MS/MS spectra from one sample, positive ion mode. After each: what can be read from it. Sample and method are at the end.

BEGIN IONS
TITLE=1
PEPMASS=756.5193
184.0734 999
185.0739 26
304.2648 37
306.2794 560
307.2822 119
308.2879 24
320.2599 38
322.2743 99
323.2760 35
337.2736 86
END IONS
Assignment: Best ion formula, uncertain: C41H75NO9P+. Confidence 0.67. tR 10.3 min.
Assigned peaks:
  184.0734: C5H15NO4P+
  306.2794: C20H36NO+
  322.2743: C20H36NO2+
  337.2736: C21H37O3+
Candidates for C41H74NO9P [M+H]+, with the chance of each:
  0.13 CCCCCC=CCC=CCCCCCCCC(=O)NCCOP(=O)(O)OCC(COC(C)=O)OC(=O)CCCCC=CCCCCCCCCC
  0.07 CCCCCC=CCC=CCCCCCCCC(=O)NCCOP(=O)(O)OCC(COC(=O)CCCCC=CCCCCCCCCC)OC(C)=O
  0.07 CCCCC=CCCCCCCCC(=O)OC(COC(=O)CCC)COP(=O)(O)OCCNC(=O)CCCCCCCC=CCC=CCCCCC
  0.03 CCCCC=CCCCCCCCC(=O)OCC(COP(=O)(O)OCCNC(=O)CCCCCCCC=CCC=CCCCCC)OC(=O)CCC
  0.70 none of these

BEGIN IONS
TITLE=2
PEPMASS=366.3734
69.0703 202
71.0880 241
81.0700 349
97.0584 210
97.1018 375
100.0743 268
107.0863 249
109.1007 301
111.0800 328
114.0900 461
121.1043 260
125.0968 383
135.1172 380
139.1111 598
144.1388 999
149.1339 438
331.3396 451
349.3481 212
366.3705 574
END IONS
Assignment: Fragments with one fitting formula: 144.1388 C8H18NO+, 135.1172 C10H15+, 125.0968 C8H13O+, 109.1007 C8H13+, 107.0863 C8H11+, 97.1018 C7H13+, 81.0700 C6H9+, 69.0703 C5H9+. No confident formula. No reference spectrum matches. tR 10.4 min.

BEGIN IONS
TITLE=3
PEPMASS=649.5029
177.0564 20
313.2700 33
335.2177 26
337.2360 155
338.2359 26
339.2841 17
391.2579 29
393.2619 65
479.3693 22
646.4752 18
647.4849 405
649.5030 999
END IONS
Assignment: Best ion formula, uncertain: C37H70NaO7+. tR 10.4 min.

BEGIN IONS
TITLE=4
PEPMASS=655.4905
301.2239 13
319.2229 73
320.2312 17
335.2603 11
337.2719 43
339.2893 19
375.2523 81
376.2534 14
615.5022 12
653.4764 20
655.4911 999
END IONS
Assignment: Ion C39H68NaO6+, likely [M+Na]+ of C39H68O6; structure open. Class: Glycerolipids. Confidence 0.75. tR 10.5 min.
Assigned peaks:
  337.2719: C19H38NaO3+
  339.2893: C21H39O3+
  655.4911: C39H68NaO6+ (precursor)

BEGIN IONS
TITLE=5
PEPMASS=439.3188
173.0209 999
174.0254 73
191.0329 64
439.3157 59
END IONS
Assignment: Ion C27H44NaO3+, likely [M+Na]+ of C27H44O3; structure open. Class: Cinnamic acids and derivatives. Another ion of the same compound would help confirm this. Confidence 0.88. tR 10.5 min.
Assigned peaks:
  173.0209: C8H6NaO3+
  439.3157: C27H44NaO3+ (precursor)

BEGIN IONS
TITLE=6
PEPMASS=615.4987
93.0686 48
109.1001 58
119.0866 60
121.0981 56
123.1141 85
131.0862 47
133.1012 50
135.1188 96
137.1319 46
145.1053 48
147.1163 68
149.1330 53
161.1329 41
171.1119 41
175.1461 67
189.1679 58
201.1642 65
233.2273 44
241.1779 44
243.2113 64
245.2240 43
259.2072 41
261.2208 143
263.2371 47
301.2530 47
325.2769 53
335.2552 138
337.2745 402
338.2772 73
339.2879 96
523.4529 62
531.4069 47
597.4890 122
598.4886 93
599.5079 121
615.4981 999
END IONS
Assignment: Best ion formula, uncertain: C39H67O5+. tR 10.5 min.
Assigned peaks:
  131.0862: C10H11+
  133.1012: C10H13+
  137.1319: C10H17+
  147.1163: C11H15+
  149.1330: C11H17+
  161.1329: C12H17+
  201.1642: C15H21+
  233.2273: C17H29+
  243.2113: C18H27+
  261.2208: C18H29O+
  263.2371: C18H31O+
  301.2530: C21H33O+
  337.2745: C21H37O3+
  339.2879: C21H39O3+
  523.4529: C36H59O2+
  531.4069: C33H55O5+
  597.4890: C39H65O4+
  615.4981: C39H67O5+ (precursor)

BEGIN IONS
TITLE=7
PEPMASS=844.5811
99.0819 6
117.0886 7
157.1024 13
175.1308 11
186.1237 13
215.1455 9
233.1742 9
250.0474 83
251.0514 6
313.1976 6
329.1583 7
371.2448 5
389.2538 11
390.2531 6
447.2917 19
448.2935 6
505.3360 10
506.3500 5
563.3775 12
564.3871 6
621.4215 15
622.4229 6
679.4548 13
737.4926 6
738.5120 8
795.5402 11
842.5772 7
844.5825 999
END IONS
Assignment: Best ion formula, uncertain: C47H84NNaO8P+. Another ion of the same compound would help confirm this. tR 10.5 min.

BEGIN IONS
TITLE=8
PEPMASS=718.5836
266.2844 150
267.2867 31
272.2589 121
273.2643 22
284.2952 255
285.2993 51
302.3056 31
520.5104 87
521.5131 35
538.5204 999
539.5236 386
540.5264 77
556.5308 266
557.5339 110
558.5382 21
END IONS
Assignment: Likely the lipid HexCer 34:0;O3 (C40H79NO9, [M+H]+). Confidence 0.77. tR 10.5 min.
Assigned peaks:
  266.2844: C18H36N+
  272.2589: C16H34NO2+
  284.2952: C18H38NO+
  520.5104: C34H66NO2+
  538.5204: C34H68NO3+
  556.5308: C34H70NO4+

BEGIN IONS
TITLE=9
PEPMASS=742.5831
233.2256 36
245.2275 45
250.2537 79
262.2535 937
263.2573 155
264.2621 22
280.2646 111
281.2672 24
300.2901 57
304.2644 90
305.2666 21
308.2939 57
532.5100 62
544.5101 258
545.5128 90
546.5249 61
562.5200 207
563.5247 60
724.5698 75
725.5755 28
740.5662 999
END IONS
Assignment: Composition C42H80NO9+; not identified further. Class: Sphingolipids. Confidence 1.00. tR 10.5 min.
Assigned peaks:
  245.2275: C18H29+
  250.2537: C17H32N+
  262.2535: C18H32N+
  280.2646: C18H34NO+
  300.2901: C18H38NO2+
  304.2644: C20H34NO+
  308.2939: C20H38NO+
  532.5100: C35H66NO2+
  544.5101: C36H66NO2+
  546.5249: C36H68NO2+
  562.5200: C36H68NO3+
  724.5698: C42H78NO8+

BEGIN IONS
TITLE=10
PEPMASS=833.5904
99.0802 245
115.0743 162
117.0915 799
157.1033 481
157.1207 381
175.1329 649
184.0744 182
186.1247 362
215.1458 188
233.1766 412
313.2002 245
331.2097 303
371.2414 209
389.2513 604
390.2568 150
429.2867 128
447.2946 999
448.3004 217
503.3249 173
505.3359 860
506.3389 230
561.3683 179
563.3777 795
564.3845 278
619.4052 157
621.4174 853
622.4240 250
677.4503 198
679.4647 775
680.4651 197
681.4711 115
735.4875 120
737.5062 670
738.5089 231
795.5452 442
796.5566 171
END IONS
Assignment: Fragments with one fitting formula: 117.0915 C6H13O2+. No confident formula. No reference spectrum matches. tR 10.6 min.

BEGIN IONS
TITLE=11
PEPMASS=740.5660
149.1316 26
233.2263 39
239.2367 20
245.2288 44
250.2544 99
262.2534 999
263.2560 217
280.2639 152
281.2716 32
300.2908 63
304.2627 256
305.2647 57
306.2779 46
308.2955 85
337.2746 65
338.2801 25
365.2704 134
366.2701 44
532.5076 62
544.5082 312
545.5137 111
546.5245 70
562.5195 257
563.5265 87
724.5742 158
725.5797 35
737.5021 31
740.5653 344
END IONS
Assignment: Best ion formula, uncertain: C40H79NNaO9+. Another ion of the same compound would help confirm this. Confidence 0.85. tR 10.6 min.
Assigned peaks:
  262.2534: C18H32N+
  280.2639: C18H34NO+
  300.2908: C18H38NO2+
  308.2955: C20H38NO+
  337.2746: C21H37O3+
  365.2704: C22H37O4+
  544.5082: C34H67NNaO2+
  740.5653: C40H79NNaO9+ (precursor)

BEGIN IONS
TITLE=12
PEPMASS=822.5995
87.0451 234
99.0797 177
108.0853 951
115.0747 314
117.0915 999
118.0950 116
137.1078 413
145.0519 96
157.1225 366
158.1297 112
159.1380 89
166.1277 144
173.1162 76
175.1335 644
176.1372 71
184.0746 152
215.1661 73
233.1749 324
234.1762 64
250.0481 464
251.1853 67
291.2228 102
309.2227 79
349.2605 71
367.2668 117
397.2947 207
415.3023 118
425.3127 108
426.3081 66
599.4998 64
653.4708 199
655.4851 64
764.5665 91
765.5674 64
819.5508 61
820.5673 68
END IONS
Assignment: Best ion formula, uncertain: C47H85NO8P+. tR 10.6 min.
Assigned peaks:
  99.0797: C6H11O+
  115.0747: C6H11O2+
  117.0915: C6H13O2+
  157.1225: C9H17O2+
  159.1380: C9H19O2+
  175.1335: C9H19O3+
  233.1749: C12H25O4+
  250.0481: C8H13NO6P+
  251.1853: C12H27O5+
  309.2227: C22H29O+
  397.2947: C23H41O5+

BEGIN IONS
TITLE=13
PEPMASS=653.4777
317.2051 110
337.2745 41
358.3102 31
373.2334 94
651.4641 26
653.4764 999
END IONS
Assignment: Best ion formula, uncertain: C39H66NaO6+. A better scan would help confirm this. tR 10.6 min.

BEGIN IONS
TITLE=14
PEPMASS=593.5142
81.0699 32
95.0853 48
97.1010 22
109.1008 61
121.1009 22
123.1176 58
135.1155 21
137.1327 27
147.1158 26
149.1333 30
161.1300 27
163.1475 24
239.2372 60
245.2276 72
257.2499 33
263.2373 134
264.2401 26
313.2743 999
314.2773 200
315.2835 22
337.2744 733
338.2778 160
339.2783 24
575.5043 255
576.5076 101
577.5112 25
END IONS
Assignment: Best ion formula, uncertain: C37H69O5+. tR 10.6 min.
Assigned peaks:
  95.0853: C7H11+
  109.1008: C8H13+
  123.1176: C9H15+
  239.2372: C16H31O+
  245.2276: C18H29+
  263.2373: C18H31O+
  313.2743: C19H37O3+
  337.2744: C21H37O3+
  575.5043: C37H67O4+

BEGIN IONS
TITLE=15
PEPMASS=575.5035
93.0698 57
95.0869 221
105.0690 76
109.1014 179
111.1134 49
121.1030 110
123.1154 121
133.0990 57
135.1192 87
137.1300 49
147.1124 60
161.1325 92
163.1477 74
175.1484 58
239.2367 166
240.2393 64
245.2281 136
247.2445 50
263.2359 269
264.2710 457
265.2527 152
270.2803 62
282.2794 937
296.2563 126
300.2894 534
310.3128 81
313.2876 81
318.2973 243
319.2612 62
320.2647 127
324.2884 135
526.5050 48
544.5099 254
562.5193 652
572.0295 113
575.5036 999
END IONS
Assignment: Best ion formula, uncertain: C37H67O4+. A better scan would help confirm this. Much of the strong signal is not assigned to this ion. tR 10.7 min.

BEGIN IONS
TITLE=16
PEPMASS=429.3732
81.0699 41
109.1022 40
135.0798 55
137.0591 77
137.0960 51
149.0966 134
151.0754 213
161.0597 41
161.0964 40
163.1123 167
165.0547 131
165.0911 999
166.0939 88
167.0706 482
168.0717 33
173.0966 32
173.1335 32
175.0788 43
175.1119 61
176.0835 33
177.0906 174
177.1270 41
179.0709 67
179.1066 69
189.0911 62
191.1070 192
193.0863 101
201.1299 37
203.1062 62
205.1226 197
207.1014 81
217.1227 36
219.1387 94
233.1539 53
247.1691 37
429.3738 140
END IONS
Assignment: Best ion formula, uncertain: C29H49O2+. Confidence 0.58. tR 10.7 min.
Assigned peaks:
  81.0699: C6H9+
  135.0798: C9H11O+
  137.0591: C8H9O2+
  137.0960: C9H13O+
  149.0966: C10H13O+
  151.0754: C9H11O2+
  161.0597: C10H9O2+
  163.1123: C11H15O+
  165.0911: C10H13O2+
  175.1119: C12H15O+
  177.0906: C11H13O2+
  177.1270: C12H17O+
  179.1066: C11H15O2+
  189.0911: C12H13O2+
  191.1070: C12H15O2+
  203.1062: C13H15O2+
  205.1226: C13H17O2+
  219.1387: C14H19O2+
  233.1539: C15H21O2+
  429.3738: C29H49O2+ (precursor)
Candidates, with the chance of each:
  0.30 Cc1c(C)c2c(c(C)c1O)C=CC(C)(CCCC(C)CCCC(C)CCCC(C)C)O2 as [M+H]+
  0.07 Tocopherylquinone, CC1=C(C)C(=O)C(CCC(C)(O)CCCC(C)CCCC(C)CCCC(C)C)=C(C)C1=O as [M+H-H2O]+
  0.63 none of these

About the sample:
Source given for the study: food metagenome
Mass spectrometer: maXis
Method: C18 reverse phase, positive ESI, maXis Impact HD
Extract: ethanol-water
Material: food
Study: GFOP - Food - Plate1-26;28
